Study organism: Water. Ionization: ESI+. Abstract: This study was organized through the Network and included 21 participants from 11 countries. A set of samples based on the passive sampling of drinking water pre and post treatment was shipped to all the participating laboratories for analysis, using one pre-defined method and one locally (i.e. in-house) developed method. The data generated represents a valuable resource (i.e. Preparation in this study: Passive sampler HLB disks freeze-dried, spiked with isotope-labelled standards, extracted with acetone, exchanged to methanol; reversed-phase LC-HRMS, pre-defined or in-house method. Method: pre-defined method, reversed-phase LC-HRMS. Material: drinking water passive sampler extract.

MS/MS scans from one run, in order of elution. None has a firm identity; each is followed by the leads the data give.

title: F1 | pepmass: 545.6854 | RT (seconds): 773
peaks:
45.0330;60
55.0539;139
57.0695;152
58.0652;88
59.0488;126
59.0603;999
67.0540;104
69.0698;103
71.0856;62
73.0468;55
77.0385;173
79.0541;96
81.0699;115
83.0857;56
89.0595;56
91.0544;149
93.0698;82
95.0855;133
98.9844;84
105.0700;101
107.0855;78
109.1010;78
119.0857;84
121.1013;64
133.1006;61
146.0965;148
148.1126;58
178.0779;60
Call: By mass alone: 148.1126 C10H14N+, 121.1013 C9H13+, 119.0857 C9H11+, 109.1010 C8H13+, 107.0855 C8H11+, 105.0700 C8H9+, 95.0855 C7H11+, 93.0698 C7H9+, 91.0544 C7H7+, 89.0595 C4H9O2+, 83.0857 C6H11+, 81.0699 C6H9+, 79.0541 C6H7+, 77.0385 C6H5+, 71.0856 C5H11+, 69.0698 C5H9+, 67.0540 C5H7+, 59.0603 C2H7N2+, 59.0488 C3H7O+, 58.0652 C3H8N+, 57.0695 C4H9+, 55.0539 C4H7+.

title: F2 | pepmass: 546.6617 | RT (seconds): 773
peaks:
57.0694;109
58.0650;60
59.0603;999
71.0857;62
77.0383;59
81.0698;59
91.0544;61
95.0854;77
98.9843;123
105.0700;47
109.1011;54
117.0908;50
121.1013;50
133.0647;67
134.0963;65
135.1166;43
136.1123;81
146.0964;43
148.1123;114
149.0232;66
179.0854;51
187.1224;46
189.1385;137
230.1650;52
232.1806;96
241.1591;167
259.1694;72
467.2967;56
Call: By mass alone: 149.0232 C8H5O3+, 148.1123 C10H14N+, 136.1123 C9H14N+, 134.0963 C9H12N+, 121.1013 C9H13+, 117.0908 C6H13O2+, 109.1011 C8H13+, 95.0854 C7H11+, 91.0544 C7H7+, 81.0698 C6H9+, 77.0383 C6H5+, 71.0857 C5H11+, 59.0603 C2H7N2+, 58.0650 C3H8N+.

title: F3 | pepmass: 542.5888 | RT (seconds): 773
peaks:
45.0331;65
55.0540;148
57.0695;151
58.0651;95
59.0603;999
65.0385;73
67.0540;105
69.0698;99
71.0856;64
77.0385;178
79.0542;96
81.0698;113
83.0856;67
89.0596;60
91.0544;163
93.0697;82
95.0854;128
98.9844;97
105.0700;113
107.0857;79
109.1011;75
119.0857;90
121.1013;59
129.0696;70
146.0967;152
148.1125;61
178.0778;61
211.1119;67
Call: By mass alone: 148.1125 C10H14N+, 129.0696 C10H9+, 121.1013 C9H13+, 119.0857 C9H11+, 109.1011 C8H13+, 107.0857 C8H11+, 105.0700 C8H9+, 95.0854 C7H11+, 93.0697 C7H9+, 91.0544 C7H7+, 89.0596 C4H9O2+, 83.0856 C6H11+, 81.0698 C6H9+, 79.0542 C6H7+, 77.0385 C6H5+, 71.0856 C5H11+, 69.0698 C5H9+, 67.0540 C5H7+, 65.0385 C5H5+, 59.0603 C2H7N2+, 58.0651 C3H8N+, 57.0695 C4H9+, 55.0540 C4H7+, 45.0331 C2H5O+.

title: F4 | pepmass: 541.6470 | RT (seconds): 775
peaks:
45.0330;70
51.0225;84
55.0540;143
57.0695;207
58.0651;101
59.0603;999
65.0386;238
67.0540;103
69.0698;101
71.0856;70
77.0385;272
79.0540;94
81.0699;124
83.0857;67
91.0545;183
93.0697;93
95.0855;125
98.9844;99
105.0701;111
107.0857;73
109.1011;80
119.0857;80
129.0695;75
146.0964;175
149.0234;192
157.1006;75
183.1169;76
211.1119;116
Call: By mass alone: 119.0857 C9H11+, 109.1011 C8H13+, 107.0857 C8H11+, 105.0701 C8H9+, 95.0855 C7H11+, 93.0697 C7H9+, 91.0545 C7H7+, 83.0857 C6H11+, 81.0699 C6H9+, 79.0540 C6H7+, 77.0385 C6H5+, 71.0856 C5H11+, 69.0698 C5H9+, 67.0540 C5H7+, 65.0386 C5H5+, 59.0603 C2H7N2+, 58.0651 C3H8N+, 57.0695 C4H9+, 55.0540 C4H7+, 51.0225 C4H3+.

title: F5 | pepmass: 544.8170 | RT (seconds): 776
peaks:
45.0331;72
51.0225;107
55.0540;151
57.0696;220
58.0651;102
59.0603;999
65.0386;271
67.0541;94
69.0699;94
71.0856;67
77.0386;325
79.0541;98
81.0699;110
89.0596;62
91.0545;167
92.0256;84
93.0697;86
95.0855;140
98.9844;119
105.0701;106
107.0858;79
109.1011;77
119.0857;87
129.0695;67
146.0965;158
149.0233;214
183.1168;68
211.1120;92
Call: By mass alone: 129.0695 C10H9+, 119.0857 C9H11+, 109.1011 C8H13+, 107.0858 C8H11+, 105.0701 C8H9+, 95.0855 C7H11+, 93.0697 C7H9+, 91.0545 C7H7+, 89.0596 C4H9O2+, 81.0699 C6H9+, 79.0541 C6H7+, 77.0386 C6H5+, 71.0856 C5H11+, 69.0699 C5H9+, 67.0541 C5H7+, 65.0386 C5H5+, 59.0603 C2H7N2+, 58.0651 C3H8N+, 57.0696 C4H9+, 55.0540 C4H7+, 51.0225 C4H3+, 45.0331 C2H5O+.

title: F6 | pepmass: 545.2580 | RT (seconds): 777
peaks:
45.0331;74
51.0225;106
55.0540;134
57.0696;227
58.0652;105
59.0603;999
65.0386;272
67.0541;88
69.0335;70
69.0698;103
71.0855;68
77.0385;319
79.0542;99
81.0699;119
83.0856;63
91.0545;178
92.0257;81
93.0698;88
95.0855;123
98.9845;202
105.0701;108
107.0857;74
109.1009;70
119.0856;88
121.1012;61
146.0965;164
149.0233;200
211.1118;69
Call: By mass alone: 121.1012 C9H13+, 119.0856 C9H11+, 109.1009 C8H13+, 107.0857 C8H11+, 105.0701 C8H9+, 95.0855 C7H11+, 93.0698 C7H9+, 91.0545 C7H7+, 83.0856 C6H11+, 81.0699 C6H9+, 79.0542 C6H7+, 77.0385 C6H5+, 71.0855 C5H11+, 69.0698 C5H9+, 69.0335 C4H5O+, 67.0541 C5H7+, 65.0386 C5H5+, 59.0603 C2H7N2+, 58.0652 C3H8N+, 57.0696 C4H9+, 55.0540 C4H7+, 51.0225 C4H3+, 45.0331 C2H5O+.

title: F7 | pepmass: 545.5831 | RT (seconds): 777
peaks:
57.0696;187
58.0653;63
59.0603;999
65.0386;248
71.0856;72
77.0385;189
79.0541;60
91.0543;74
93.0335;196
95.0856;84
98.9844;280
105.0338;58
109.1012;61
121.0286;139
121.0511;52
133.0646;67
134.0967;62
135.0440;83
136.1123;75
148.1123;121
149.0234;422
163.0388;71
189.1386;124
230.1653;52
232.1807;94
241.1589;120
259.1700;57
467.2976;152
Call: By mass alone: 148.1123 C10H14N+, 136.1123 C9H14N+, 134.0967 C9H12N+, 133.0646 C9H9O+, 109.1012 C8H13+, 95.0856 C7H11+, 93.0335 C6H5O+, 91.0543 C7H7+, 79.0541 C6H7+, 77.0385 C6H5+, 71.0856 C5H11+, 65.0386 C5H5+, 59.0603 C2H7N2+, 58.0653 C3H8N+, 57.0696 C4H9+.

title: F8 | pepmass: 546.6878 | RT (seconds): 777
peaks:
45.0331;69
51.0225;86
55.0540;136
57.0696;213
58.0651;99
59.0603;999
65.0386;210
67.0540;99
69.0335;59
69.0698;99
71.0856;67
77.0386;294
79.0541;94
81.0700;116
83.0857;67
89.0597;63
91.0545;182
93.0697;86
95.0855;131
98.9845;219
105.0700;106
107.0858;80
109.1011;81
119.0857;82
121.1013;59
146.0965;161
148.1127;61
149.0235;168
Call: By mass alone: 121.1013 C9H13+, 119.0857 C9H11+, 109.1011 C8H13+, 107.0858 C8H11+, 105.0700 C8H9+, 95.0855 C7H11+, 93.0697 C7H9+, 91.0545 C7H7+, 89.0597 C4H9O2+, 83.0857 C6H11+, 81.0700 C6H9+, 79.0541 C6H7+, 77.0386 C6H5+, 71.0856 C5H11+, 69.0698 C5H9+, 69.0335 C4H5O+, 67.0540 C5H7+, 65.0386 C5H5+, 59.0603 C2H7N2+, 58.0651 C3H8N+, 57.0696 C4H9+, 55.0540 C4H7+, 51.0225 C4H3+, 45.0331 C2H5O+.

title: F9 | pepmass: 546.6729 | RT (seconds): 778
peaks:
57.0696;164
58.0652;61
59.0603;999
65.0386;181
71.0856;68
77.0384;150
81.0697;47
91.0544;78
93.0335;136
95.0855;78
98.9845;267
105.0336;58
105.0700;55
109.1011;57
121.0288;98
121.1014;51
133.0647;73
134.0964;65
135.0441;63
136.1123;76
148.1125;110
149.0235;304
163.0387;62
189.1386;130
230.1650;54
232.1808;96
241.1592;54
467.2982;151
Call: By mass alone: 148.1125 C10H14N+, 136.1123 C9H14N+, 134.0964 C9H12N+, 121.1014 C9H13+, 109.1011 C8H13+, 105.0700 C8H9+, 95.0855 C7H11+, 93.0335 C6H5O+, 91.0544 C7H7+, 77.0384 C6H5+, 71.0856 C5H11+, 65.0386 C5H5+, 59.0603 C2H7N2+, 58.0652 C3H8N+, 57.0696 C4H9+.

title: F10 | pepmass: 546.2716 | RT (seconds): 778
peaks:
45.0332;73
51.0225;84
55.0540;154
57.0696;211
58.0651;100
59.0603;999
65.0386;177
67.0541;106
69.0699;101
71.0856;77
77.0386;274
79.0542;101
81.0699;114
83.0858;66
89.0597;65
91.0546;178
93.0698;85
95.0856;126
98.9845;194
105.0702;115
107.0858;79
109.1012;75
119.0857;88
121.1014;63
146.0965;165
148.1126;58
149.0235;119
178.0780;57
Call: By mass alone: 148.1126 C10H14N+, 121.1014 C9H13+, 119.0857 C9H11+, 109.1012 C8H13+, 107.0858 C8H11+, 105.0702 C8H9+, 95.0856 C7H11+, 93.0698 C7H9+, 91.0546 C7H7+, 89.0597 C4H9O2+, 83.0858 C6H11+, 81.0699 C6H9+, 79.0542 C6H7+, 77.0386 C6H5+, 71.0856 C5H11+, 69.0699 C5H9+, 67.0541 C5H7+, 65.0386 C5H5+, 59.0603 C2H7N2+, 58.0651 C3H8N+, 57.0696 C4H9+, 55.0540 C4H7+, 45.0332 C2H5O+.

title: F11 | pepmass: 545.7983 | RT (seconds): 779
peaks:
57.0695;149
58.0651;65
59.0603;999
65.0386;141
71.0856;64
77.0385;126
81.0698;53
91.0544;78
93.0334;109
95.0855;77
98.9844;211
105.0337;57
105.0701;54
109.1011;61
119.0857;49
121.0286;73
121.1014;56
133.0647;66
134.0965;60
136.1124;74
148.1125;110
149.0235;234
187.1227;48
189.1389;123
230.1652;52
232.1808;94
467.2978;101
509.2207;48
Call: By mass alone: 148.1125 C10H14N+, 136.1124 C9H14N+, 134.0965 C9H12N+, 121.1014 C9H13+, 109.1011 C8H13+, 105.0701 C8H9+, 95.0855 C7H11+, 93.0334 C6H5O+, 91.0544 C7H7+, 81.0698 C6H9+, 77.0385 C6H5+, 71.0856 C5H11+, 65.0386 C5H5+, 59.0603 C2H7N2+, 58.0651 C3H8N+, 57.0695 C4H9+.

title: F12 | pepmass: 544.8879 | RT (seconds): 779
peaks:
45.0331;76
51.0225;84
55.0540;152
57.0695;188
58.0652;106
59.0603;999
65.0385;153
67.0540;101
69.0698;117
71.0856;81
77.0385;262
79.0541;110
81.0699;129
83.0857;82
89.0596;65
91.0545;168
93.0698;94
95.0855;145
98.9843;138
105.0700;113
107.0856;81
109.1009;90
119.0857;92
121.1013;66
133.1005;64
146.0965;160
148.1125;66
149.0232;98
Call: By mass alone: 149.0232 C8H5O3+, 148.1125 C10H14N+, 121.1013 C9H13+, 119.0857 C9H11+, 109.1009 C8H13+, 107.0856 C8H11+, 105.0700 C8H9+, 95.0855 C7H11+, 93.0698 C7H9+, 91.0545 C7H7+, 89.0596 C4H9O2+, 83.0857 C6H11+, 81.0699 C6H9+, 79.0541 C6H7+, 77.0385 C6H5+, 71.0856 C5H11+, 69.0698 C5H9+, 67.0540 C5H7+, 65.0385 C5H5+, 59.0603 C2H7N2+, 58.0652 C3H8N+, 57.0695 C4H9+, 55.0540 C4H7+, 45.0331 C2H5O+.

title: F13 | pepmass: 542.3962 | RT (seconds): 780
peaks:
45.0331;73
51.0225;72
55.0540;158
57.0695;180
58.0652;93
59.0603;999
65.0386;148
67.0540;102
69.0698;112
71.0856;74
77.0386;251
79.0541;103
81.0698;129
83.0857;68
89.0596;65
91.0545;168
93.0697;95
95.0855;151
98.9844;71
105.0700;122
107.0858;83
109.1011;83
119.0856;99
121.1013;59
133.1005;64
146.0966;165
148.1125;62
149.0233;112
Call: By mass alone: 148.1125 C10H14N+, 121.1013 C9H13+, 119.0856 C9H11+, 109.1011 C8H13+, 107.0858 C8H11+, 105.0700 C8H9+, 95.0855 C7H11+, 93.0697 C7H9+, 91.0545 C7H7+, 89.0596 C4H9O2+, 83.0857 C6H11+, 81.0698 C6H9+, 79.0541 C6H7+, 77.0386 C6H5+, 71.0856 C5H11+, 69.0698 C5H9+, 67.0540 C5H7+, 65.0386 C5H5+, 59.0603 C2H7N2+, 58.0652 C3H8N+, 57.0695 C4H9+, 55.0540 C4H7+, 45.0331 C2H5O+.

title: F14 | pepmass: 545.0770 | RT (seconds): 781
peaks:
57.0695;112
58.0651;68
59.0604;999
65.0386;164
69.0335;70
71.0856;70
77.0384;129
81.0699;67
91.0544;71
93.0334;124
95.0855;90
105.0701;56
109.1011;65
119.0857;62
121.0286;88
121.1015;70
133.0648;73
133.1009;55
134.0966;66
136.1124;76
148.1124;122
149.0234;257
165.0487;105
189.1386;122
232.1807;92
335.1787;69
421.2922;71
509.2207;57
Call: By mass alone: 148.1124 C10H14N+, 136.1124 C9H14N+, 134.0966 C9H12N+, 133.1009 C10H13+, 121.1015 C9H13+, 119.0857 C9H11+, 109.1011 C8H13+, 105.0701 C8H9+, 95.0855 C7H11+, 93.0334 C6H5O+, 91.0544 C7H7+, 81.0699 C6H9+, 77.0384 C6H5+, 71.0856 C5H11+, 69.0335 C4H5O+, 65.0386 C5H5+, 59.0604 C2H7N2+, 58.0651 C3H8N+, 57.0695 C4H9+.

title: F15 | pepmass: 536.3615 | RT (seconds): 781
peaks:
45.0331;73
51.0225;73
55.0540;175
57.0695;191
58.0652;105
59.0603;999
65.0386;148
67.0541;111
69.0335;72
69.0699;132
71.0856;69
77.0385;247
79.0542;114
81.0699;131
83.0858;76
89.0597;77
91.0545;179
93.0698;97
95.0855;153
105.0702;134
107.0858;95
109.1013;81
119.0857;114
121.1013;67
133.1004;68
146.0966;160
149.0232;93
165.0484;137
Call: By mass alone: 121.1013 C9H13+, 119.0857 C9H11+, 109.1013 C8H13+, 107.0858 C8H11+, 105.0702 C8H9+, 95.0855 C7H11+, 93.0698 C7H9+, 91.0545 C7H7+, 89.0597 C4H9O2+, 83.0858 C6H11+, 81.0699 C6H9+, 79.0542 C6H7+, 77.0385 C6H5+, 71.0856 C5H11+, 69.0699 C5H9+, 69.0335 C4H5O+, 67.0541 C5H7+, 65.0386 C5H5+, 59.0603 C2H7N2+, 58.0652 C3H8N+, 57.0695 C4H9+, 55.0540 C4H7+, 51.0225 C4H3+, 45.0331 C2H5O+.

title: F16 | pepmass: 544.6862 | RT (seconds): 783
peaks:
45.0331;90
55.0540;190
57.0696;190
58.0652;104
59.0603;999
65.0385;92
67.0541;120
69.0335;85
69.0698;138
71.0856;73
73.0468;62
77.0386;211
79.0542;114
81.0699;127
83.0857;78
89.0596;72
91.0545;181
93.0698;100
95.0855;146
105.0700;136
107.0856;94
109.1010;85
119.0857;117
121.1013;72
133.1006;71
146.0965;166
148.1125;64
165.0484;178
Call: By mass alone: 148.1125 C10H14N+, 121.1013 C9H13+, 119.0857 C9H11+, 109.1010 C8H13+, 107.0856 C8H11+, 105.0700 C8H9+, 95.0855 C7H11+, 93.0698 C7H9+, 91.0545 C7H7+, 89.0596 C4H9O2+, 83.0857 C6H11+, 81.0699 C6H9+, 79.0542 C6H7+, 77.0386 C6H5+, 71.0856 C5H11+, 69.0698 C5H9+, 69.0335 C4H5O+, 67.0541 C5H7+, 65.0385 C5H5+, 59.0603 C2H7N2+, 58.0652 C3H8N+, 57.0696 C4H9+, 55.0540 C4H7+, 45.0331 C2H5O+.

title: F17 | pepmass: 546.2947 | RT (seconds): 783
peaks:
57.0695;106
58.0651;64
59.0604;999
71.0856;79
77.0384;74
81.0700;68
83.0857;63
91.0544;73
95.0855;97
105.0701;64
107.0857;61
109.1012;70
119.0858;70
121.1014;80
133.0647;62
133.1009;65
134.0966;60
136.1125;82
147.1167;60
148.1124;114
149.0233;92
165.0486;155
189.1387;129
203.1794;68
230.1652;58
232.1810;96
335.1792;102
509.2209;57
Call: By mass alone: 148.1124 C10H14N+, 147.1167 C11H15+, 136.1125 C9H14N+, 134.0966 C9H12N+, 133.1009 C10H13+, 121.1014 C9H13+, 119.0858 C9H11+, 109.1012 C8H13+, 107.0857 C8H11+, 105.0701 C8H9+, 95.0855 C7H11+, 91.0544 C7H7+, 83.0857 C6H11+, 81.0700 C6H9+, 77.0384 C6H5+, 71.0856 C5H11+, 59.0604 C2H7N2+, 58.0651 C3H8N+, 57.0695 C4H9+.

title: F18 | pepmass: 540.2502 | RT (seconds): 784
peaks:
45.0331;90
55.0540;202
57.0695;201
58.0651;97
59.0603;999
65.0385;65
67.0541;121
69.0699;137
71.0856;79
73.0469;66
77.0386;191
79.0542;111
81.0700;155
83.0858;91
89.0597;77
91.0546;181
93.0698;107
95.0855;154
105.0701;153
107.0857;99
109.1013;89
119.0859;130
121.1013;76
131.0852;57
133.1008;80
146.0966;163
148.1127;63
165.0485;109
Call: By mass alone: 148.1127 C10H14N+, 131.0852 C10H11+, 121.1013 C9H13+, 119.0859 C9H11+, 109.1013 C8H13+, 107.0857 C8H11+, 105.0701 C8H9+, 95.0855 C7H11+, 93.0698 C7H9+, 91.0546 C7H7+, 89.0597 C4H9O2+, 83.0858 C6H11+, 81.0700 C6H9+, 79.0542 C6H7+, 77.0386 C6H5+, 71.0856 C5H11+, 69.0699 C5H9+, 67.0541 C5H7+, 65.0385 C5H5+, 59.0603 C2H7N2+, 58.0651 C3H8N+, 57.0695 C4H9+, 55.0540 C4H7+, 45.0331 C2H5O+. Formula candidates: C20H38N5O12+ (96% of fragment height).

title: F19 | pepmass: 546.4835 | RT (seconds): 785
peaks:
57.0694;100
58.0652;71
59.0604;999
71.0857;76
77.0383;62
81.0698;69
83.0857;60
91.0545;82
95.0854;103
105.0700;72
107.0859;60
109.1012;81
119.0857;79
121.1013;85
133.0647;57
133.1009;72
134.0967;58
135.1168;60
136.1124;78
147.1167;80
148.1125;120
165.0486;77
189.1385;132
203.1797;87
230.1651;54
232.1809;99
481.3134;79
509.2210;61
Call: By mass alone: 148.1125 C10H14N+, 147.1167 C11H15+, 136.1124 C9H14N+, 135.1168 C10H15+, 134.0967 C9H12N+, 133.1009 C10H13+, 121.1013 C9H13+, 119.0857 C9H11+, 109.1012 C8H13+, 107.0859 C8H11+, 105.0700 C8H9+, 95.0854 C7H11+, 91.0545 C7H7+, 83.0857 C6H11+, 81.0698 C6H9+, 77.0383 C6H5+, 71.0857 C5H11+, 59.0604 C2H7N2+, 58.0652 C3H8N+. Formula candidates: C30H64N3O5+ (87% of fragment height).
